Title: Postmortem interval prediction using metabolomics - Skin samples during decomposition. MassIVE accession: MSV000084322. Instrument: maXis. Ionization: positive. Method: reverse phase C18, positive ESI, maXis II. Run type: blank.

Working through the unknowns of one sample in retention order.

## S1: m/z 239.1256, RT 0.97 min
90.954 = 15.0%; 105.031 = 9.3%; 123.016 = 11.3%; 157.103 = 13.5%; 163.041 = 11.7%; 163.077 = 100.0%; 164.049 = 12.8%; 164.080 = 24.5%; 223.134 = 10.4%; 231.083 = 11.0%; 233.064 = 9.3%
Ion C13H19O4+, likely [M+H]+ of C13H18O4; structure open. This scan alone may not settle the call.
Peak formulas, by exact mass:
- m/z 157.103 C12H13+ (CH6O4 lost)
- m/z 163.077 C10H11O2+ (C3H8O2 lost)
Ranked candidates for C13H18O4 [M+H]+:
- 1-(2-hydroxypropoxy)propan-2-yl benzoate, CC(O)COCC(C)OC(=O)c1ccccc1 0.17
- 1-(1-hydroxypropan-2-yloxy)propan-2-yl benzoate, CC(CO)OCC(C)OC(=O)c1ccccc1 0.08
- 2-(2-hydroxypropoxy)propyl benzoate, CC(O)COC(C)COC(=O)c1ccccc1 0.08
- 3-(3-hydroxypropoxy)propyl benzoate, O=C(OCCCOCCCO)c1ccccc1 0.05
- 2-(1-hydroxypropan-2-yloxy)propyl benzoate, CC(CO)OC(C)COC(=O)c1ccccc1 0.04
- something else 0.58

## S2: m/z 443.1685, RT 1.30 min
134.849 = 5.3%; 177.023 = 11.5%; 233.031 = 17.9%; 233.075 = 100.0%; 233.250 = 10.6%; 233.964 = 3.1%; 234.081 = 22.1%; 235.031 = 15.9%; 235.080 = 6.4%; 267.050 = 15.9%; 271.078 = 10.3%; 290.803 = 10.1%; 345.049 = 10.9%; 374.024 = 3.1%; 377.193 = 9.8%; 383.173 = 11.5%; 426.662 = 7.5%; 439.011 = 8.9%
Composition C22H28NaO8+; not identified further. This scan alone may not settle the call. Much of the strong signal is not assigned to this ion.

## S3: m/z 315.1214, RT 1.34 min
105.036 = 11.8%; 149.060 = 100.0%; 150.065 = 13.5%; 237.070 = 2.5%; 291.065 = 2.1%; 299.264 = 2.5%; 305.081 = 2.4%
Likely Diethylene glycol dibenzoate, O=C(OCCOCCOC(=O)c1ccccc1)c1ccccc1 (C18H18O5, [M+H]+). This scan alone may not settle the call.
Peak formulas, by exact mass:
- m/z 149.060 C9H9O2+ (piece *CCOC(=O)c1ccccc1)
Ranked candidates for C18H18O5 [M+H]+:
- Diethylene glycol dibenzoate, O=C(OCCOCCOC(=O)c1ccccc1)c1ccccc1 0.87
- something else 0.13

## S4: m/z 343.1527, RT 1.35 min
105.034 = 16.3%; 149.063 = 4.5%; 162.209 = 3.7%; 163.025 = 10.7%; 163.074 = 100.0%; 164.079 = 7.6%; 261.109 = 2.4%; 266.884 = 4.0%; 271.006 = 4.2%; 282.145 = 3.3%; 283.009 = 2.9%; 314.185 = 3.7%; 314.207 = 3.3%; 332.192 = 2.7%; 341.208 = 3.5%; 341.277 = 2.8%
Tentatively Di(propylene glycol) dibenzoate, CC(COCC(C)OC(=O)c1ccccc1)OC(=O)c1ccccc1 (C20H22O5, [M+H]+). This scan alone may not settle the call.
Peak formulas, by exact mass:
- m/z 105.034 C7H5O+
- m/z 163.074 C10H11O2+ (C10H12O3 lost)
Ranked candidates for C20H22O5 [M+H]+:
- Di(propylene glycol) dibenzoate, CC(COCC(C)OC(=O)c1ccccc1)OC(=O)c1ccccc1 0.53
- 2-(2-benzoyloxypropoxy)propyl benzoate, CC(COC(=O)c1ccccc1)OCC(C)OC(=O)c1ccccc1 0.16
- 3-(3-benzoyloxypropoxy)propyl benzoate, O=C(OCCCOCCCOC(=O)c1ccccc1)c1ccccc1 0.05
- 2-(1-benzoyloxypropan-2-yloxy)propyl benzoate, CC(COC(=O)c1ccccc1)OC(C)COC(=O)c1ccccc1 0.05
- something else 0.21

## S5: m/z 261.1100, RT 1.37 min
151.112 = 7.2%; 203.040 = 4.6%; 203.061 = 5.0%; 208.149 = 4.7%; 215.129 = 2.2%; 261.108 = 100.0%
Tentative composition C13H18NaO4+. This ion alone may not settle the call.

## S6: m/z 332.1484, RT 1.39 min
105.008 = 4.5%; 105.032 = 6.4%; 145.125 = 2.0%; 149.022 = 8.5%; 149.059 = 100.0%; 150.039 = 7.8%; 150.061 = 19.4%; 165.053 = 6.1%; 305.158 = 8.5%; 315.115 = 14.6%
Ion C18H22NO5+, likely [M+NH4]+ of C18H18O5; structure open.
Peak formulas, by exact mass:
- m/z 149.022 C8H5O3+ (C10H17NO2 lost)
- m/z 149.059 C9H9O2+ (C9H13NO3 lost)
- m/z 150.039 C4H8NO5+ (C14H14 lost)
- m/z 165.053 C9H9O3+ (C9H13NO2 lost)
Ranked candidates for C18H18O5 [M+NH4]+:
- Diethylene glycol dibenzoate, O=C(OCCOCCOC(=O)c1ccccc1)c1ccccc1 0.39
- something else 0.61

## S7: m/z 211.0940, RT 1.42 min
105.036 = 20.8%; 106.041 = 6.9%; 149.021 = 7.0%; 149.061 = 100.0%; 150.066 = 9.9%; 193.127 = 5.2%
Likely 2-(2-Hydroxyethoxy)ethyl benzoate, O=C(OCCOCCO)c1ccccc1 (C11H14O4, [M+H]+).
Peak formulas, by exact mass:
- m/z 149.061 C9H9O2+ (piece *CCOC(=O)c1ccccc1)
Ranked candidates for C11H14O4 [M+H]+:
- 2-(2-Hydroxyethoxy)ethyl benzoate, O=C(OCCOCCO)c1ccccc1 0.75
- something else 0.25

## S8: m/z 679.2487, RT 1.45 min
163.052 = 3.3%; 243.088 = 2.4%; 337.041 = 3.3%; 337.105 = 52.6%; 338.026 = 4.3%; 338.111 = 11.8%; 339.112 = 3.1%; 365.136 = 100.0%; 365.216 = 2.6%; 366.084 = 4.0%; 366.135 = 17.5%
Tentative composition C35H35N8O5S+. This scan alone may not settle the call.
Ranked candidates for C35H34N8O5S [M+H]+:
- [C-]#[N+]C(=Cc1cc2c(s1)-c1ccc(N(C)CCOC(=O)NCc3ccc(COc4nc(N)nc5nc[nH]c45)cc3)cc1C2(C)C)C(=O)OC 0.18
- COC(=O)C(C#N)=Cc1cc2c(s1)-c1ccc(N(C)CCOC(=O)NCc3ccc(COc4nc(N)nc5nc[nH]c45)cc3)cc1C2(C)C 0.08
- something else 0.74

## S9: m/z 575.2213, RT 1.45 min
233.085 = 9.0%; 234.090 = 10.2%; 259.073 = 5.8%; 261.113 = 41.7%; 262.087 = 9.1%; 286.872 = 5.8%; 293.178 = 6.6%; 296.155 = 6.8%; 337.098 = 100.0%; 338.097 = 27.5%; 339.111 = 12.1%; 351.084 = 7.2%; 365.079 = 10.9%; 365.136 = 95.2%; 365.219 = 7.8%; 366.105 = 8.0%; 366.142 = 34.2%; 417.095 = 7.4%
Ion C31H36NaO9+, likely [M+Na]+ of C31H36O9; structure open. This scan alone may not settle the call.
Peak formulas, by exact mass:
- m/z 261.113 C15H17O4+
- m/z 293.178 C17H25O4+
- m/z 339.111 C16H19O8+
- m/z 417.095 C22H18NaO7+ (C9H18O2 lost)

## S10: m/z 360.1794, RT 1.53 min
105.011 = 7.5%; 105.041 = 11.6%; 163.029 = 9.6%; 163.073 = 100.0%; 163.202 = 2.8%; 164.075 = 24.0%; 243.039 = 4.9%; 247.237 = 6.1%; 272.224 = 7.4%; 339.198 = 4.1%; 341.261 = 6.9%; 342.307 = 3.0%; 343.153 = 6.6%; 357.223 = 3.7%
Composition C20H26NO5+; not identified further. This scan alone may not settle the call. Much of the strong signal is not assigned to this ion.

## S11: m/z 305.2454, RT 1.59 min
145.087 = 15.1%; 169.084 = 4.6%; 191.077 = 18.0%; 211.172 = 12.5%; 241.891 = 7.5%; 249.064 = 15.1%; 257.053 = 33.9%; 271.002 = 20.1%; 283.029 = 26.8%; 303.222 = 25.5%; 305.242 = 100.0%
Tentative composition C18H34NaO2+. This ion alone may not settle the call. Much of the strong signal is not assigned to this ion.

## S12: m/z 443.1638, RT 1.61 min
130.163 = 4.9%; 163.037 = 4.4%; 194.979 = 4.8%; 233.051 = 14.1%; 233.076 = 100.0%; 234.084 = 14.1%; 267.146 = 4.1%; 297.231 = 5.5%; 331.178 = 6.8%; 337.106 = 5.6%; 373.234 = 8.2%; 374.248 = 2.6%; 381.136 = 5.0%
Tentative composition C22H28NaO8+.
Peak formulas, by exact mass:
- m/z 163.037 C7H8NaO3+
- m/z 233.076 C11H14NaO4+
- m/z 267.146 C11H23O7+ (C11H5NaO lost)

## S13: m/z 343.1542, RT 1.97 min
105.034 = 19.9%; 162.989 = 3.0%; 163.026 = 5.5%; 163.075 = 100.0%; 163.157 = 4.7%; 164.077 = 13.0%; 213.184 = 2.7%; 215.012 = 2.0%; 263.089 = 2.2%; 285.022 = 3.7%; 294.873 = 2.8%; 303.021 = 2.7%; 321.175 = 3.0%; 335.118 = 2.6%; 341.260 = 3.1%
Tentatively Di(propylene glycol) dibenzoate, CC(COCC(C)OC(=O)c1ccccc1)OC(=O)c1ccccc1 (C20H22O5, [M+H]+). This scan alone may not settle the call.
Peak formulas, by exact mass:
- m/z 105.034 C7H5O+
- m/z 163.075 C10H11O2+ (C10H12O3 lost)
Ranked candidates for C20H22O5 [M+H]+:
- Di(propylene glycol) dibenzoate, CC(COCC(C)OC(=O)c1ccccc1)OC(=O)c1ccccc1 0.54
- 2-(2-benzoyloxypropoxy)propyl benzoate, CC(COC(=O)c1ccccc1)OCC(C)OC(=O)c1ccccc1 0.18
- 3-(3-benzoyloxypropoxy)propyl benzoate, O=C(OCCCOCCCOC(=O)c1ccccc1)c1ccccc1 0.06
- 2-(1-benzoyloxypropan-2-yloxy)propyl benzoate, CC(COC(=O)c1ccccc1)OC(C)COC(=O)c1ccccc1 0.06
- something else 0.16

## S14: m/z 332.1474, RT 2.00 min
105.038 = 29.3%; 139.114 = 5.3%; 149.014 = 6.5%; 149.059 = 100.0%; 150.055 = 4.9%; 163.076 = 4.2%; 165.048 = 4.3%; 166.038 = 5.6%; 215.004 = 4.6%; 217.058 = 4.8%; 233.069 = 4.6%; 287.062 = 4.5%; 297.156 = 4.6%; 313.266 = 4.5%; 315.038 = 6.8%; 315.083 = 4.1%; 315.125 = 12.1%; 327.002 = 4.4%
Tentative composition C18H22NO5+. This scan alone may not settle the call.
Peak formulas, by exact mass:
- m/z 149.059 C9H9O2+ (C9H13NO3 lost)
- m/z 150.055 C8H8NO2+ (C10H14O3 lost)
- m/z 163.076 C10H11O2+ (C8H11NO3 lost)
- m/z 315.125 C18H19O5+ (NH3 lost)

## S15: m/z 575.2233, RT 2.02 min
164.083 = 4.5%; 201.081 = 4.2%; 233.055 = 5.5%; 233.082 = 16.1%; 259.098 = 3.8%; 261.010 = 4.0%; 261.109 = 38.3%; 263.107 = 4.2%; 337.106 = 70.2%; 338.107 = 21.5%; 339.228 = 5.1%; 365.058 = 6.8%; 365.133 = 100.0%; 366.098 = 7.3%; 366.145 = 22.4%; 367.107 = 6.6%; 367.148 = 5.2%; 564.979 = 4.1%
Ion C31H36NaO9+, likely [M+Na]+ of C31H36O9; structure open.
Peak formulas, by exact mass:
- m/z 233.055 C14H10NaO2+
- m/z 233.082 C13H13O4+
- m/z 365.133 C20H22NaO5+
- m/z 367.107 C17H19O9+

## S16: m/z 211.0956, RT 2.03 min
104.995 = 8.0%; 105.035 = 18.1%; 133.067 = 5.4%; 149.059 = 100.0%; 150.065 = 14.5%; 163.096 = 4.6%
Likely 2-(2-Hydroxyethoxy)ethyl benzoate, O=C(OCCOCCO)c1ccccc1 (C11H14O4, [M+H]+).
Peak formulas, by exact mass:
- m/z 105.035 C7H5O+ benzoyl
- m/z 149.059 C9H9O2+ (piece *CCOC(=O)c1ccccc1)
Ranked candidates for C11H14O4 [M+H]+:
- 2-(2-Hydroxyethoxy)ethyl benzoate, O=C(OCCOCCO)c1ccccc1 0.74
- something else 0.26

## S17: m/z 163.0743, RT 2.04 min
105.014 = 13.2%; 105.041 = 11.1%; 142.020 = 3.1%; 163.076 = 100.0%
Tentative composition C10H11O2+. This scan alone may not settle the call.

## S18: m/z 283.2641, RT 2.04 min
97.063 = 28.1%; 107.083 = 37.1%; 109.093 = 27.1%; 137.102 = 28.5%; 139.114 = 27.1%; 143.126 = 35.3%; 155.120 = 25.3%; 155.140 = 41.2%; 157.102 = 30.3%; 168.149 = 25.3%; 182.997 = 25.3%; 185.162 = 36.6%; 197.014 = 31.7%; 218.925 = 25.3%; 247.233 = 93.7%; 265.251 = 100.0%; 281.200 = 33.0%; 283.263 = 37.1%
Tentative composition C18H35O2+. Much of the strong signal is not assigned to this ion.

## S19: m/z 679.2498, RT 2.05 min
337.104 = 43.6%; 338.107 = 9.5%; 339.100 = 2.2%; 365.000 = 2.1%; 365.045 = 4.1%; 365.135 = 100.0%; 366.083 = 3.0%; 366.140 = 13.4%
Tentative composition C35H35N8O5S+. This scan alone may not settle the call.
Ranked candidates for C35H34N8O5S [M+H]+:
- [C-]#[N+]C(=Cc1cc2c(s1)-c1ccc(N(C)CCOC(=O)NCc3ccc(COc4nc(N)nc5nc[nH]c45)cc3)cc1C2(C)C)C(=O)OC 0.21
- COC(=O)C(C#N)=Cc1cc2c(s1)-c1ccc(N(C)CCOC(=O)NCc3ccc(COc4nc(N)nc5nc[nH]c45)cc3)cc1C2(C)C 0.06
- something else 0.73

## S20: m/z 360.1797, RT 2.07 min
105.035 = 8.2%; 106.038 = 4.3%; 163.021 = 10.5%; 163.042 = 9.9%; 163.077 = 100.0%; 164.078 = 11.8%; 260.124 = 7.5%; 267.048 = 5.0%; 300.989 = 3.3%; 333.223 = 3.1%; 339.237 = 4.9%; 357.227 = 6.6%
Tentatively Di(propylene glycol) dibenzoate, CC(COCC(C)OC(=O)c1ccccc1)OC(=O)c1ccccc1 or a related isomer (C20H22O5, [M+NH4]+). This scan alone may not settle the call.
Peak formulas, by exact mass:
- m/z 105.035 C7H5O+
- m/z 163.077 C10H11O2+ (C10H15NO3 lost)
Ranked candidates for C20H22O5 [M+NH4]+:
- Di(propylene glycol) dibenzoate, CC(COCC(C)OC(=O)c1ccccc1)OC(=O)c1ccccc1 0.26
- 2-(2-benzoyloxypropoxy)propyl benzoate, CC(COC(=O)c1ccccc1)OCC(C)OC(=O)c1ccccc1 0.09
- 2-(1-benzoyloxypropan-2-yloxy)propyl benzoate, CC(COC(=O)c1ccccc1)OC(C)COC(=O)c1ccccc1 0.08
- 3-(3-benzoyloxypropoxy)propyl benzoate, O=C(OCCCOCCCOC(=O)c1ccccc1)c1ccccc1 0.06
- something else 0.51

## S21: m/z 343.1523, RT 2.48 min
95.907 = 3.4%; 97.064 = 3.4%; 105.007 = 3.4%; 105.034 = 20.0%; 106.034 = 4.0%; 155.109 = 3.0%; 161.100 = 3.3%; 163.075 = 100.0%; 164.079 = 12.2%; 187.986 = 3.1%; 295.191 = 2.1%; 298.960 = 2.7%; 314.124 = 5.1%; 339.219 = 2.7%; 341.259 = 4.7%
Tentatively Di(propylene glycol) dibenzoate, CC(COCC(C)OC(=O)c1ccccc1)OC(=O)c1ccccc1 or a related isomer (C20H22O5, [M+H]+). This scan alone may not settle the call.
Peak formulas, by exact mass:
- m/z 105.034 C7H5O+
- m/z 163.075 C10H11O2+ (C10H12O3 lost)
Ranked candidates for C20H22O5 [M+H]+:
- Di(propylene glycol) dibenzoate, CC(COCC(C)OC(=O)c1ccccc1)OC(=O)c1ccccc1 0.40
- 2-(2-benzoyloxypropoxy)propyl benzoate, CC(COC(=O)c1ccccc1)OCC(C)OC(=O)c1ccccc1 0.08
- 3-(3-benzoyloxypropoxy)propyl benzoate, O=C(OCCCOCCCOC(=O)c1ccccc1)c1ccccc1 0.06
- something else 0.46

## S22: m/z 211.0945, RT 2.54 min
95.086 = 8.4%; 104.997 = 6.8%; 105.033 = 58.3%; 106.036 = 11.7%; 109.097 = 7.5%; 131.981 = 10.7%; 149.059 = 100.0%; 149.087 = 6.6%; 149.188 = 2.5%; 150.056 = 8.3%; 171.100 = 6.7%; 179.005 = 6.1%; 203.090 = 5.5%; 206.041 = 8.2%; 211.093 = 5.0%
Likely 2-(2-Hydroxyethoxy)ethyl benzoate, O=C(OCCOCCO)c1ccccc1 (C11H14O4, [M+H]+).
Peak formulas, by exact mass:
- m/z 95.086 C7H11+ (C4H4O4 lost)
- m/z 105.033 C7H5O+ benzoyl
- m/z 149.059 C9H9O2+ (piece *CCOC(=O)c1ccccc1)
Ranked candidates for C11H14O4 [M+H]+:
- 2-(2-Hydroxyethoxy)ethyl benzoate, O=C(OCCOCCO)c1ccccc1 0.79
- something else 0.21

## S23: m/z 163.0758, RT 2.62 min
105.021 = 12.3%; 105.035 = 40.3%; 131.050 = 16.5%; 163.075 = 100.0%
Composition C10H11O2+; not identified further. This scan alone may not settle the call.
Peak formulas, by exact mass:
- m/z 105.035 C7H5O+ (C3H6O lost)
- m/z 131.050 C9H7O+ (CH4O lost)
- m/z 163.075 C10H11O2+ precursor
Ranked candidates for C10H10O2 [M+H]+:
- 3-methoxy-1-phenylprop-2-en-1-one, COC=CC(=O)c1ccccc1 0.11
- Benzoylacetone, CC(=O)CC(=O)c1ccccc1 0.04
- something else 0.85

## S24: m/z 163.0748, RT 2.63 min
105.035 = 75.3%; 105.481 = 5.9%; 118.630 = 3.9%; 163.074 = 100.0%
Composition C10H11O2+; not identified further. This scan alone may not settle the call.
Peak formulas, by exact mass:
- m/z 105.035 C7H5O+ (C3H6O lost)
- m/z 163.074 C10H11O2+ precursor
Ranked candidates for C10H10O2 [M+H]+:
- Benzoylacetone, CC(=O)CC(=O)c1ccccc1 0.26
- Allyl benzoate, C=CCOC(=O)c1ccccc1 0.13
- cyclopropyl benzoate, O=C(OC1CC1)c1ccccc1 0.03
- something else 0.58

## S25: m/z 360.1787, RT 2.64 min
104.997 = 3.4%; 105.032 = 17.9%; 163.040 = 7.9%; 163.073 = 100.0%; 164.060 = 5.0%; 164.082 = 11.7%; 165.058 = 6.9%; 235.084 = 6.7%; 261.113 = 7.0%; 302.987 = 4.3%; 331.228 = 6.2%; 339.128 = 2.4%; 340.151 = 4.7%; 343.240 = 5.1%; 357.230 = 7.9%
Composition C20H26NO5+; not identified further. This scan alone may not settle the call. Much of the strong signal is not assigned to this ion.
